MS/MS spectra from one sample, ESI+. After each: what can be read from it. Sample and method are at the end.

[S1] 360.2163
>40%: 91.039 [C3H7O3+] 158.082 [C7H12NO3+] 360.217 [C21H30NO4+ (precursor)]
<10%: 90.031 95.086 97.065 [C6H9O+] 99.044 109.102 113.060 123.080 137.096 225.124 226.130 293.175
Best ion formula, uncertain: C21H30NO4+. Eluted at 8.9 min.

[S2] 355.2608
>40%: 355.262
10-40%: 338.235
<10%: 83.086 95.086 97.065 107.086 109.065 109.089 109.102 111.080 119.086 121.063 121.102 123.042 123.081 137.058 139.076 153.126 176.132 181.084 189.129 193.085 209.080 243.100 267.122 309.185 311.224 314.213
Precursor loses NH3 to 338.235. Small ions: 139.076 C8H11O2+, 123.081 C8H11O+, 121.102 C9H13+, 111.080 C7H11O+, 109.102 C8H13+, 109.065 C7H9O+, 107.086 C8H11+, 97.065 C6H9O+, 95.086 C7H11+, 83.086 C6H11+. Eluted at 9.0 min.

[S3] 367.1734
>40%: 181.065 [C13H9O+]
10-40%: 123.042 [C5H8NaO2+] 123.081 [C8H11O+] 137.057 [C6H10NaO2+] 179.068 [C8H12NaO3+] 237.110 [C11H18NaO4+] 238.123 266.118 367.178
<10%: 95.086 [C7H11+] 97.065 [C6H9O+] 107.086 [C8H11+] 109.101 [C8H13+] 111.081 [C7H11O+] 119.086 [C9H11+] 121.063 [C6H10NaO+] 121.101 [C9H13+] 123.117 [C9H15+] 133.101 [C10H13+] 135.080 [C9H11O+] 173.133 [C13H17+] 177.090 [C11H13O2+] 193.084 [C9H14NaO3+] 195.100 [C9H16NaO3+] 293.136 [C14H22NaO5+] 326.210 332.192 350.204
Ion C17H28NaO7+, likely [M+Na]+ of C17H28O7; structure open. A better scan would help confirm this. Eluted at 9.0 min.

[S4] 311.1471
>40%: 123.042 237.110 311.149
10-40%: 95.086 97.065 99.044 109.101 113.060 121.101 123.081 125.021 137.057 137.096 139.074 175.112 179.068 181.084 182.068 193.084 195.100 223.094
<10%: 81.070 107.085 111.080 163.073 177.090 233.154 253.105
Small ions: 137.096 C9H13O+, 123.081 C8H11O+, 121.101 C9H13+, 113.060 C6H9O2+, 111.080 C7H11O+, 109.101 C8H13+, 107.085 C8H11+, 99.044 C5H7O2+, 97.065 C6H9O+, 95.086 C7H11+, 81.070 C6H9+. Eluted at 9.0 min.

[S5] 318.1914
>40%: 95.086 [C7H11+] 97.065 [C6H9O+] 99.044 [C5H7O2+] 101.060 [C5H9O2+] 113.060 [C6H9O2+] 169.086 [C9H13O3+]
10-40%: 81.070 [C6H9+] 95.049 [C6H7O+] 107.085 [C8H11+] 109.065 [C7H9O+] 109.101 [C8H13+] 111.081 [C7H11O+] 115.076 [C6H11O2+] 121.101 [C9H13+] 123.080 [C8H11O+] 137.096 [C9H13O+] 141.091 [C8H13O2+] 155.107 [C9H15O2+] 157.086 [C8H13O3+] 165.091 [C10H13O2+] 183.102 [C10H15O3+] 207.101 [C12H15O3+] 225.111 256.263 277.141 300.197 301.143 301.180
Ion C15H28NO6+, likely [M+NH4]+ of C15H24O6; structure open. Eluted at 9.0 min.

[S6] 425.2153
>40%: 123.042 [C5H8NaO2+] 181.084 [C8H14NaO3+] 237.110 [C11H18NaO4+]
10-40%: 97.065 [C6H9O+] 99.044 [C5H7O2+] 109.065 [C7H9O+] 119.085 [C9H11+] 121.063 [C6H10NaO+] 121.101 [C9H13+] 123.080 [C8H11O+] 133.101 [C10H13+] 137.057 [C6H10NaO2+] 157.102 [C12H13+] 163.074 [C8H12NaO2+] 171.117 [C13H15+] 173.096 [C12H13O+] 177.090 [C9H14NaO2+] 179.069 [C8H12NaO3+] 179.106 193.084 [C9H14NaO3+] 195.100 [C9H16NaO3+] 223.093 [C10H16NaO4+] 277.141 [C14H22NaO4+] 295.149 351.178 [C17H28NaO6+] 390.199 407.180
<10%: 90.977
Ion C20H34NaO8+, likely [M+Na]+ of C20H34O8; structure open. Eluted at 9.0 min.

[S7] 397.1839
>40%: 123.042 [C5H8NaO2+] 209.079 [C9H14NaO4+] 237.110 [C11H18NaO4+]
10-40%: 107.086 [C8H11+] 123.081 [C8H11O+] 137.058 [C6H10NaO2+] 137.096 [C9H13O+] 159.117 [C12H15+] 171.116 [C13H15+] 179.069 [C8H12NaO3+] 193.084 [C9H14NaO3+] 207.099 [C10H16NaO3+] 210.184 223.094 [C10H16NaO4+] 267.121 [C12H20NaO5+]
<10%: 95.085 [C7H11+] 97.065 [C6H9O+] 109.101 [C8H13+] 119.086 [C9H11+] 121.101 [C9H13+] 133.102 [C10H13+] 157.102 [C12H13+] 163.074 177.089 [C9H14NaO2+] 253.142 [C12H22NaO4+] 323.146 [C15H24NaO6+] 379.187 379.315
Ion C18H30NaO8+, likely [M+Na]+ of C18H30O8; structure open. Eluted at 9.0 min.

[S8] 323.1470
>40%: 323.147 [C15H24NaO6+ (precursor)]
10-40%: 235.130 [C12H20NaO3+] 265.105 [C12H18NaO5+]
<10%: 95.085 [C7H11+] 97.065 [C6H9O+] 107.086 [C8H11+] 109.101 [C8H13+] 121.101 [C9H13+] 123.042 [C5H8NaO2+] 123.080 [C8H11O+] 137.058 [C6H10NaO2+] 147.117 [C11H15+] 159.117 [C12H15+] 171.117 [C13H15+] 177.089 [C9H14NaO2+] 189.127 [C13H17O+] 193.084 [C9H14NaO3+] 209.078 [C9H14NaO4+] 217.122 [C14H17O2+] 231.138 [C15H19O2+] 237.110 [C11H18NaO4+] 245.154 259.169 263.126 [C13H20NaO4+] 277.180 305.138 305.175 306.177
Best ion formula, uncertain: C15H24NaO6+. Eluted at 9.0 min.

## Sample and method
Source given for the study: environmental samples
Acquired on: Q Exactive
Preparation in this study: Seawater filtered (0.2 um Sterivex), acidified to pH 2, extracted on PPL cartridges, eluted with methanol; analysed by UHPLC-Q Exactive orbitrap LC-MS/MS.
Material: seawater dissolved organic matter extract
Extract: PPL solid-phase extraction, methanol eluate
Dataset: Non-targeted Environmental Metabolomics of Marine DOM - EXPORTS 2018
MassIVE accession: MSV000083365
